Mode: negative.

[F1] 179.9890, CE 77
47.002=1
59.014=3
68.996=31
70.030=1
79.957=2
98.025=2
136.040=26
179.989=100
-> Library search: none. Formula: undetermined. tR 0.6 min.

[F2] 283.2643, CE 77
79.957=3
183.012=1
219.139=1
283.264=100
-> Best ion formula, uncertain: C18H35O2-. A better scan would help confirm this. tR 0.6 min.

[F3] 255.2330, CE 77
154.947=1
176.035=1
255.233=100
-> Composition C16H31O2-; not identified further. A better scan would help confirm this. tR 0.6 min.

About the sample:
Organism or sample type: Mus musculus
Instrument: Thermo orbitrap exploris 240
This injection: genotype: control (empty vector); treatment: 13C-labelled BCAA (Leu, Ile, Val) tracer; time: 24 h; material: differentiated brown adipocytes; chromatography: HILIC; ACQUITY UPLC BEH Amide (100 × 2.1mm, 1.7um); Cell
Title: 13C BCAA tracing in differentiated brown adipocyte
